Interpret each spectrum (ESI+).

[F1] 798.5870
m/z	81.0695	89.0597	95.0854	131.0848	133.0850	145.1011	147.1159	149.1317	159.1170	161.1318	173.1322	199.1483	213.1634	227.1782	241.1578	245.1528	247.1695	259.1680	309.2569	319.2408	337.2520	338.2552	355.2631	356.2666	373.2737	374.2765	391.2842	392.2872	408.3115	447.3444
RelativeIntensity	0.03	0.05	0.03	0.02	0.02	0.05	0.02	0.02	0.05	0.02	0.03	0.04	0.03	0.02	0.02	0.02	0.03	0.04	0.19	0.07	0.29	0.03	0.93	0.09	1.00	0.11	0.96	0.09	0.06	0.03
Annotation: C48H80NO8+; most likely C24H38O4 as [2M+NH4]+. No structure assigned. Class: Steroids and steroid derivatives. This ion alone may not settle the call. Estimated probability 0.76. RT = 5.3 min.
Peaks:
- 408.3115 = C24H42NO4+
- 391.2842 = C24H39O4+
- 373.2737 = C24H37O3+
- 355.2631 = C24H35O2+
- 337.2520 = C24H33O+
- 319.2408 = C24H31+
- 309.2569 = C23H33+
- 259.1680 = C17H23O2+
- 159.1170 = C12H15+
- 145.1011 = C11H13+

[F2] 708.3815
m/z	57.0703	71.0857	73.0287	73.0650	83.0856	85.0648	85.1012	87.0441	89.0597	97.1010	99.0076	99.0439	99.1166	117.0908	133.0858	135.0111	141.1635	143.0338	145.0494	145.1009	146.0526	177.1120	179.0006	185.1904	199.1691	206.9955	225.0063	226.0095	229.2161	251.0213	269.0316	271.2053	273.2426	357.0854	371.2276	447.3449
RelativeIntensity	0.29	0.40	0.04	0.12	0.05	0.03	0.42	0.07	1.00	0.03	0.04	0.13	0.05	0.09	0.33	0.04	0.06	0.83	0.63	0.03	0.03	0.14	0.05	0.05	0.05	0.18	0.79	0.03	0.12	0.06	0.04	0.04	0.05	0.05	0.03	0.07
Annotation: By mass alone: 141.1635 C10H21+, 117.0908 C6H13O2+, 99.0439 C5H7O2+, 89.0597 C4H9O2+, 87.0441 C4H7O2+, 85.1012 C6H13+, 83.0856 C6H11+, 73.0650 C4H9O+, 71.0857 C5H11+, 57.0703 C4H9+. Possible markers: 89.0597 (polyethylene glycol unit). RT = 5.4 min

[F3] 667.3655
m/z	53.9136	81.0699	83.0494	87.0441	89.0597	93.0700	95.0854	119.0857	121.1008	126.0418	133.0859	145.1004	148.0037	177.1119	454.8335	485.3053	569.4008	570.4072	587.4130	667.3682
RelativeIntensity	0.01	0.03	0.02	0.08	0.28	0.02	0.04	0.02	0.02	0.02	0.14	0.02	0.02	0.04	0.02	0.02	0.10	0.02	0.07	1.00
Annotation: By mass alone: 145.1004 C11H13+, 121.1008 C9H13+, 119.0857 C9H11+, 95.0854 C7H11+, 93.0700 C7H9+, 89.0597 C4H9O2+, 87.0441 C4H7O2+, 83.0494 C5H7O+, 81.0699 C6H9+. Possible markers: 89.0597 (polyethylene glycol unit). RT = 5.2 min

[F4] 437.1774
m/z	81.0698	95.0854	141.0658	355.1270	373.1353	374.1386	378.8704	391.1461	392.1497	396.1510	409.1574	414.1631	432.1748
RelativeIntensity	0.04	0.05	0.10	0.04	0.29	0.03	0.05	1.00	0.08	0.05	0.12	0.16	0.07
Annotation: Tentative composition C20H30NaO9+. The call may need more than this one scan. Some main peaks are unassigned, so the spectrum may be mixed. RT = 5.2 min

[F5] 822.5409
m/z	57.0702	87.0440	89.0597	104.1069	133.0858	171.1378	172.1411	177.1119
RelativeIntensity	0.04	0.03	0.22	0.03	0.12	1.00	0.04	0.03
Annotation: Likely CCCCCCCC(=O)OCCOCCOCCOCCOCCOCCOCCOCCOCCOCCOCCOCCOCCOCCOCCO (C38H76O17, [M+NH4]+). Class: Fatty Acyls. Estimated probability 0.73. RT = 5.3 min.
Peaks:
- 171.1378 = C10H19O2+
- 89.0597 = C4H9O2+
- 57.0702 = C4H9+
Ranked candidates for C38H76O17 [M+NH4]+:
- 73% CCCCCCCC(=O)OCCOCCOCCOCCOCCOCCOCCOCCOCCOCCOCCOCCOCCOCCOCCO
- 4% CCCCC(CC)C(=O)OCCOCCOCCOCCOCCOCCOCCOCCOCCOCCOCCOCCOCCOCCOCCO
- 23% not listed

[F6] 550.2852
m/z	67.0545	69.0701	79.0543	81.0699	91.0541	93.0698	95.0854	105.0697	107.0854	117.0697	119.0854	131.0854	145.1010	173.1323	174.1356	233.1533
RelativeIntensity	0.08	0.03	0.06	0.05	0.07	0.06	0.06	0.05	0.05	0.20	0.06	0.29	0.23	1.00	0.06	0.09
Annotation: C25H44NO12+; most likely C25H40O12 as [M+NH4]+. No structure assigned. Estimated probability 0.79. RT = 5.3 min.
Peaks:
- 233.1533 = C15H21O2+
- 173.1323 = C13H17+
- 145.1010 = C11H13+
- 131.0854 = C10H11+
- 119.0854 = C9H11+
- 117.0697 = C9H9+
- 107.0854 = C8H11+
- 105.0697 = C8H9+
- 95.0854 = C7H11+
- 93.0698 = C7H9+
- 91.0541 = C7H7+
- 81.0699 = C6H9+
- 79.0543 = C6H7+
- 67.0545 = C5H7+

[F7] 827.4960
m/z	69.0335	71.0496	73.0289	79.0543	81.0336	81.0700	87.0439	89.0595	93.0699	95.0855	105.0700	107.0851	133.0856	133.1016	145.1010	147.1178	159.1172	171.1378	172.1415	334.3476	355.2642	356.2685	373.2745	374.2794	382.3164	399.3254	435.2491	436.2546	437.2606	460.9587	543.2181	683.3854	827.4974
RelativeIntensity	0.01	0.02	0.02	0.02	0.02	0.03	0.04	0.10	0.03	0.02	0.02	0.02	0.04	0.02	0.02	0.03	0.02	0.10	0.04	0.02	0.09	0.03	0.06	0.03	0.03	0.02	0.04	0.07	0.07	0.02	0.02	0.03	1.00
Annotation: Tentatively CCCCCCCC(=O)OCCOCCOCCOCCOCCOCCOCCOCCOCCOCCOCCOCCOCCOCCOCCO (C38H76O17, [M+Na]+). Class: Fatty Acyls. This ion alone may not settle the call. Estimated probability 0.69. RT = 5.3 min.
Peaks:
- 827.4974 = precursor
- 399.3254 = C27H43O2+
- 373.2745 = C24H37O3+
- 355.2642 = C24H35O2+
- 171.1378 = C10H19O2+
- 159.1172 = C12H15+
- 145.1010 = C11H13+
- 107.0851 = C8H11+
- 105.0700 = C8H9+
- 95.0855 = C7H11+
- 93.0699 = C7H9+
- 89.0595 = C4H9O2+
- 87.0439 = C4H7O2+
- 81.0700 = C6H9+
- 81.0336 = C5H5O+
- 79.0543 = C6H7+
- 73.0289 = C3H5O2+
- 71.0496 = C4H7O+
- 69.0335 = C4H5O+

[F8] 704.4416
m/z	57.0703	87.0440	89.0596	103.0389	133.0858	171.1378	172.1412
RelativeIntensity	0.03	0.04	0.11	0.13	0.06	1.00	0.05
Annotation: Tentatively CCCCCCCC(=O)OCCOCCOCCOCCOCCOCCOCCOCCOCCOCCOCCOCC(=O)O (C32H62O15, [M+NH4]+). Class: Carboxylic acids and derivatives. Estimated probability 0.54. RT = 5.3 min.
Peaks:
- 171.1378 = C10H19O2+
- 103.0389 = C4H7O3+
- 89.0596 = C4H9O2+
- 87.0440 = C4H7O2+
Ranked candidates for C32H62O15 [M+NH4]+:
- 54% CCCCCCCC(=O)OCCOCCOCCOCCOCCOCCOCCOCCOCCOCCOCCOCC(=O)O
- 3% CCCCCCCC(=O)OCCOC(=O)COCCOCCOCCOCCOCCOCCOCCOCCOCCOCCO (in silico)
- 43% not listed

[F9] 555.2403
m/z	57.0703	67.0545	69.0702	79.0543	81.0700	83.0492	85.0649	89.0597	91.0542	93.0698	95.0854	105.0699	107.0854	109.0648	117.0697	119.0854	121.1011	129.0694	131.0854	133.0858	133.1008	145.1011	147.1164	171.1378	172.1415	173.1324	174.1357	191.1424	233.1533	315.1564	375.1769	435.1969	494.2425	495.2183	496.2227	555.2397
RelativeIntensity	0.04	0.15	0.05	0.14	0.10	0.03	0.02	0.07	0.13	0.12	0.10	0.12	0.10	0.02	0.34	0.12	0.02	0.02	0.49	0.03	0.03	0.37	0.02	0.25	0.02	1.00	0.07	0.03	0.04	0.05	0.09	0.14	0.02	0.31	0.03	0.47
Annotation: C25H40NaO12+; most likely C25H40O12 as [M+Na]+. No structure assigned. This ion alone may not settle the call. Estimated probability 0.72. RT = 5.3 min.
Peaks:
- 555.2397 = precursor
- 495.2183 = C23H36NaO10+
- 435.1969 = C21H32NaO8+
- 375.1769 = C19H28NaO6+
- 315.1564 = C17H24NaO4+
- 173.1324 = C13H17+
- 171.1378 = C10H19O2+
- 145.1011 = C11H13+
- 131.0854 = C10H11+
- 119.0854 = C9H11+
- 117.0697 = C9H9+
- 107.0854 = C8H11+
- 105.0699 = C8H9+
- 95.0854 = C7H11+
- 93.0698 = C7H9+
- 91.0542 = C7H7+
- 89.0597 = C4H9O2+
- 81.0700 = C6H9+
- 79.0543 = C6H7+
- 69.0702 = C5H9+
- 67.0545 = C5H7+
- 57.0703 = C4H9+

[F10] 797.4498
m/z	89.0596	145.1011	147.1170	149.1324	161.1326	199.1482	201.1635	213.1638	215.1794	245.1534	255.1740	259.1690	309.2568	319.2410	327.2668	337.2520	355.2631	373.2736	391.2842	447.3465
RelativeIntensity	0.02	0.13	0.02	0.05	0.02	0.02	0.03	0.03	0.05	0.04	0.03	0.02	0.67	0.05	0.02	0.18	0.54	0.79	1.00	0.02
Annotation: C36H70NaO17+; most likely C36H70O17 as [M+Na]+. No structure assigned. Class: Carboxylic acids and derivatives. This ion alone may not settle the call. Estimated probability 0.89. RT = 5.3 min.
Peaks:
- 391.2842 = C24H39O4+
- 373.2736 = C24H37O3+
- 355.2631 = C24H35O2+
- 337.2520 = C24H33O+
- 319.2410 = C24H31+
- 309.2568 = C23H33+
- 215.1794 = C16H23+
- 149.1324 = C11H17+
- 145.1011 = C11H13+

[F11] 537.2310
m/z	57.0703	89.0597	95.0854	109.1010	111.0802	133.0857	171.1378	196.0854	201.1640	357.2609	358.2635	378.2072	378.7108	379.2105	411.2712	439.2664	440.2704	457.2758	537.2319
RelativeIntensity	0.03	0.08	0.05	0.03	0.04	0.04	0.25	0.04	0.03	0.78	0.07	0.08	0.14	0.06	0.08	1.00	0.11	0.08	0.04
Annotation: C22H42NaO11S+; most likely C22H42O11S as [M+Na]+. No structure assigned. Class: Fatty Acyls. Estimated probability 0.73. RT = 5.2 min.
Peaks:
- 537.2319 = precursor
- 457.2758 = C22H42NaO8+
- 439.2664 = C22H40NaO7+
- 411.2712 = C21H40NaO6+
- 357.2609 = C18H38NaO5+
- 171.1378 = C10H19O2+
- 95.0854 = C7H11+
- 89.0597 = C4H9O2+
Ranked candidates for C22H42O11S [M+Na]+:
- 10% CCCCCCCCCCOCCOCCOCCOCCOC(=O)CC(C(=O)O)S(=O)(=O)O (in silico)
- 6% CCCCCCCCCCOCCOCCOCCOCCOC(=O)C(CC(=O)O)S(=O)(=O)O (in silico)
- 4% O=C(CC(C(=O)O)S(=O)(=O)O)OCCCCCCCCCCCCOCCOCCOCCO
- 80% not listed

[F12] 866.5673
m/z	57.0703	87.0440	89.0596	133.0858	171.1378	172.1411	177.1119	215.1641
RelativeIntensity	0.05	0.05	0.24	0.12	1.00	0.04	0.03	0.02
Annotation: Likely CCCCCCCC(=O)OCCOCCOCCOCCOCCOCCOCCOCCOCCOCCOCCOCCOCCOCCOCCOCCO (C40H80O18, [M+NH4]+). Class: Fatty Acyls. Estimated probability 0.73. RT = 5.3 min.
Peaks:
- 171.1378 = C10H19O2+
- 89.0596 = C4H9O2+
- 87.0440 = C4H7O2+
- 57.0703 = C4H9+
Ranked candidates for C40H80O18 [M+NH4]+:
- 73% CCCCCCCC(=O)OCCOCCOCCOCCOCCOCCOCCOCCOCCOCCOCCOCCOCCOCCOCCOCCO
- 27% not listed

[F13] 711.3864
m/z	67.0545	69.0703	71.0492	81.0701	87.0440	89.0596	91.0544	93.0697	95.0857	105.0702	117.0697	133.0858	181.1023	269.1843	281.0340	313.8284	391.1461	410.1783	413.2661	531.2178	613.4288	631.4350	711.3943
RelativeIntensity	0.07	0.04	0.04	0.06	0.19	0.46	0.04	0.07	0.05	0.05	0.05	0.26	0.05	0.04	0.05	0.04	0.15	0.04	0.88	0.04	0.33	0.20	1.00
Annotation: By mass alone: 117.0697 C9H9+, 105.0702 C8H9+, 95.0857 C7H11+, 93.0697 C7H9+, 89.0596 C4H9O2+, 87.0440 C4H7O2+, 81.0701 C6H9+, 67.0545 C5H7+. Possible markers: 89.0596 (polyethylene glycol unit). RT = 5.3 min

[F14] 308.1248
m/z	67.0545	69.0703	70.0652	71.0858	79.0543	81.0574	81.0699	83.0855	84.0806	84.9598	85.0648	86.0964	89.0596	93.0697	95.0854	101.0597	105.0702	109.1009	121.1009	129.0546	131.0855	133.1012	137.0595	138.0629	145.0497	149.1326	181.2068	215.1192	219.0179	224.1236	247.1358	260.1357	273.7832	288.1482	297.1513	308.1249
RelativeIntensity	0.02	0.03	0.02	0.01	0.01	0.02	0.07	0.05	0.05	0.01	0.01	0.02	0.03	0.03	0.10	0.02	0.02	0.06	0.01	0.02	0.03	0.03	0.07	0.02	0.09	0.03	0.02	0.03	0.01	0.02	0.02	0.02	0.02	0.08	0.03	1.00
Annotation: C17H19NNaO3+; most likely C17H19NO3 as [M+Na]+. No structure assigned. Class: Benzodioxoles. This ion alone may not settle the call. Estimated probability 0.82. RT = 5.3 min.
Peaks:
- 308.1249 = precursor
- 149.1326 = C11H17+
- 145.0497 = C7H8NNaO+•
- 137.0595 = C8H9O2+
- 131.0855 = C10H11+
- 129.0546 = C6H9O3+
- 121.1009 = C9H13+
- 109.1009 = C8H13+
- 105.0702 = C8H9+
- 101.0597 = C5H9O2+
- 95.0854 = C7H11+
- 93.0697 = C7H9+
- 86.0964 = C5H12N+
- 85.0648 = C5H9O+
- 84.0806 = C5H10N+
- 83.0855 = C6H11+
- 81.0699 = C6H9+
- 79.0543 = C6H7+
- 71.0858 = C5H11+
- 70.0652 = C4H8N+
- 69.0703 = C5H9+
- 67.0545 = C5H7+

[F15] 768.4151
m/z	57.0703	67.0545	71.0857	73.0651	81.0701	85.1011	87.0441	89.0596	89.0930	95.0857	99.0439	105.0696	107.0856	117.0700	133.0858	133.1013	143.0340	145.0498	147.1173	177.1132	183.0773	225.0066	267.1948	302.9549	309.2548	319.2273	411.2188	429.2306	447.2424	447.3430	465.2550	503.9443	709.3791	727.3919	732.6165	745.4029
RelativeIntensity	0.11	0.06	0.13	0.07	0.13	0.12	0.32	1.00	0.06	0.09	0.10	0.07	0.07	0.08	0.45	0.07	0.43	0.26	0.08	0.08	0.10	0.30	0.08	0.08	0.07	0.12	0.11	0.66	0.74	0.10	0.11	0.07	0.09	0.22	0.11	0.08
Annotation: By mass alone: 147.1173 C11H15+, 117.0700 C9H9+, 107.0856 C8H11+, 105.0696 C8H9+, 99.0439 C5H7O2+, 95.0857 C7H11+, 89.0596 C4H9O2+, 87.0441 C4H7O2+, 85.1011 C6H13+, 81.0701 C6H9+, 73.0651 C4H9O+, 71.0857 C5H11+, 67.0545 C5H7+, 57.0703 C4H9+. Possible markers: 89.0596 (polyethylene glycol unit). RT = 5.3 min

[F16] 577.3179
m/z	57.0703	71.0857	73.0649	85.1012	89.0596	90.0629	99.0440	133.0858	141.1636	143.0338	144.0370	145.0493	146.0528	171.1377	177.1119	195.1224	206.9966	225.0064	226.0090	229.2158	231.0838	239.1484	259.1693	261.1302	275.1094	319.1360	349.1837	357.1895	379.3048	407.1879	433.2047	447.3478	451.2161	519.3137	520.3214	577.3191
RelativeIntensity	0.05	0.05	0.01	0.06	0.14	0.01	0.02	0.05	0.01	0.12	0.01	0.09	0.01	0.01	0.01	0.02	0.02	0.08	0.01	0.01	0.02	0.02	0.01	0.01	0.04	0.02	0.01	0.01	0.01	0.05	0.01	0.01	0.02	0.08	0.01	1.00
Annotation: C26H50NaO12+; most likely C26H50O12 as [M+Na]+. No structure assigned. Estimated probability 0.70. RT = 5.2 min.
Peaks:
- 577.3191 = precursor
- 433.2047 = C18H34NaO10+
- 407.1879 = C16H32NaO10+
- 379.3048 = C20H43O6+
- 357.1895 = C16H30NaO7+
- 349.1837 = C14H30NaO8+
- 319.1360 = C12H24NaO8+
- 275.1094 = C10H20NaO7+
- 261.1302 = C10H22NaO6+
- 259.1693 = C17H23O2+
- 239.1484 = C10H23O6+
- 231.0838 = C8H16NaO6+
- 229.2158 = C14H29O2+
- 195.1224 = C8H19O5+
- 177.1119 = C8H17O4+
- 171.1377 = C10H19O2+
- 145.0493 = C6H9O4+
- 143.0338 = C6H7O4+
- 141.1636 = C10H21+
- 99.0440 = C5H7O2+
- 89.0596 = C4H9O2+
- 85.1012 = C6H13+
- 73.0649 = C4H9O+
- 71.0857 = C5H11+
- 57.0703 = C4H9+
Ranked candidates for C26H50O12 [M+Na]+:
- 33% CCCCCCCC(=O)OCCOCCOCCOCCOCCOCCOCCOCCOCC(=O)O
- 19% CCCCC(CC)C(=O)OCCOCCOCCOCCOCCOCCOCCOCCOCC(=O)O
- 48% not listed

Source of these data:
Sample origin: Homo sapiens
Acquired on: Q Exactive
Study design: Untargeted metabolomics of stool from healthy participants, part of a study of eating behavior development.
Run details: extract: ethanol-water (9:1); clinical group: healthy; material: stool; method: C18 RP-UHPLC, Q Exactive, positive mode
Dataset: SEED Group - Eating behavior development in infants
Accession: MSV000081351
